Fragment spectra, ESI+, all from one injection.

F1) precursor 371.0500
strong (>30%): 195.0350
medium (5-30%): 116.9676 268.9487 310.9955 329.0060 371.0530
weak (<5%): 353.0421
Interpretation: Candidate ion formulas, none certain: C15H16FN2O4S2+ (score 0.36, explains 92%). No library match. RT = 43.0 min

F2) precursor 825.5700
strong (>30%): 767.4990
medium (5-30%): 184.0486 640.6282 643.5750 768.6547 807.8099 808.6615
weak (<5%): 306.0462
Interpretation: The ion is C45H82N2O9P+. This scan alone may not settle the call. RT = 43.5 min

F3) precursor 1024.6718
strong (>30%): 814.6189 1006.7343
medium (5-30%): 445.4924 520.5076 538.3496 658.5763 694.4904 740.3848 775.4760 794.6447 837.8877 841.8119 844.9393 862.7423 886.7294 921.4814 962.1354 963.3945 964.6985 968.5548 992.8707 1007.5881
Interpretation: Best ion formula, uncertain: C52H98NO18+. Some main peaks are unassigned, so the spectrum may be mixed. RT = 44.1 min

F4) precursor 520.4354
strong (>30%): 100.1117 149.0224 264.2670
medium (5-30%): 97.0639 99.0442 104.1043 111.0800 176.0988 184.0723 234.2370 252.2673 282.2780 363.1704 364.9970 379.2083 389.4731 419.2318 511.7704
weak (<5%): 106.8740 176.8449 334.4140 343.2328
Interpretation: By mass alone: 111.0800 C7H11O+, 100.1117 C6H14N+, 99.0442 C5H7O2+. Candidate ion formulas, none certain: C29H62NO4S+ (score 0.10, explains 58%). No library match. RT = 44.4 min

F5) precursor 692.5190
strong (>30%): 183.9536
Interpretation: Best ion formula, uncertain: C37H75NO8P+. Some main peaks are unassigned, so the spectrum may be mixed. RT = 45.9 min

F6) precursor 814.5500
strong (>30%): 629.5980 [C39H82O3P+]
medium (5-30%): 544.3829 627.6296 628.6515 673.5800
Interpretation: Best ion formula, uncertain: C42H82NNaO10P+. Likely class: Glycerophospholipids. This ion alone may not settle the call. Estimated probability 0.83. RT = 46.2 min

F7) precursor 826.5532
strong (>30%): 627.5306 [C41H71O4+] 641.6193 [C44H81O2+]
medium (5-30%): 184.0461 685.5782 725.5913 741.4629 766.7869 767.5546 [C44H80O8P+] 768.5720 808.7432
weak (<5%): 221.9824 341.3129 628.2580 807.9537
Interpretation: Best ion formula, uncertain: C45H81NO10P+. Estimated probability 0.54. RT = 46.5 min

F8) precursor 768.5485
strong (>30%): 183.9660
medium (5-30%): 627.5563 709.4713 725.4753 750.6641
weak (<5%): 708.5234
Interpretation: Best ion formula, uncertain: C43H79NO8P+. This scan alone may not settle the call. RT = 47.0 min

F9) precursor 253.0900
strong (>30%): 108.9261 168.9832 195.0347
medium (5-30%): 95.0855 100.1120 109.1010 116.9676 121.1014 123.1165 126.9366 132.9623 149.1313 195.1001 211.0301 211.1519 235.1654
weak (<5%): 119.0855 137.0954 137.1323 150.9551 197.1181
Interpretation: By mass alone: 149.1313 C11H17+, 123.1165 C9H15+, 121.1014 C9H13+, 109.1010 C8H13+, 95.0855 C7H11+. No formula scored well. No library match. RT = 48.0 min

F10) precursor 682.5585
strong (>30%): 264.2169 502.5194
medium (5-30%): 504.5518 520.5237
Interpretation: Likely inorganic or metal-containing ion. Estimated probability 0.80. RT = 48.8 min

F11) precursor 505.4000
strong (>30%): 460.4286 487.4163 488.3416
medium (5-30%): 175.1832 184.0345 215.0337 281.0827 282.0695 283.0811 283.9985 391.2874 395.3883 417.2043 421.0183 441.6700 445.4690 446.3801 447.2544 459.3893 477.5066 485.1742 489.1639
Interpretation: Best ion formula, uncertain: C30H53N2O4+. This scan alone may not settle the call. Some main peaks are unassigned, so the spectrum may be mixed. RT = 49.5 min

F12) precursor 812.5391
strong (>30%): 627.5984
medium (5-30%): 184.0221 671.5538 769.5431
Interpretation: The ion is C44H79NO10P+. This scan alone may not settle the call. RT = 50.1 min

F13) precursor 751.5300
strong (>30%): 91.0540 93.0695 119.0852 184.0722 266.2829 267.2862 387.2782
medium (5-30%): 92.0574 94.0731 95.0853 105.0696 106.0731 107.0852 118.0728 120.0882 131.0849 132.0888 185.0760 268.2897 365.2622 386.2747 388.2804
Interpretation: By mass alone: 131.0849 C10H11+, 119.0852 C9H11+, 107.0852 C8H11+, 105.0696 C8H9+, 95.0853 C7H11+, 93.0695 C7H9+, 91.0540 C7H7+. Commonly read as 91.0540 (benzyl or tropylium), though other structures fit. No formula scored well. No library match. RT = 51.6 min

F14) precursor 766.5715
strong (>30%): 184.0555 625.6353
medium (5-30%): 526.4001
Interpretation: Best ion formula, uncertain: C44H81NO7P+. This scan alone may not settle the call. Some main peaks are unassigned, so the spectrum may be mixed. RT = 52.5 min

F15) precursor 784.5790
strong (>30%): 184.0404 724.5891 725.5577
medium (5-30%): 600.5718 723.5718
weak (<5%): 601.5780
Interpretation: Best ion formula, uncertain: C44H83NO8P+. This scan alone may not settle the call. RT = 53.5 min

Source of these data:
Organism or sample type: Mus musculus
MS platform: LTQ Orbitrap Velos
Preparation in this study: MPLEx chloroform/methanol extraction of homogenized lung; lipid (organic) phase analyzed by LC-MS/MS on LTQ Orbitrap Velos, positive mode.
Treatment: mock infection (PBS)
Method: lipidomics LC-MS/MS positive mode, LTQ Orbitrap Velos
Material: lung
Time: 1 days
Title: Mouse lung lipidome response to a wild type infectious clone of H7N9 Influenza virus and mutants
Keywords: omics, lipidomics, H7N9
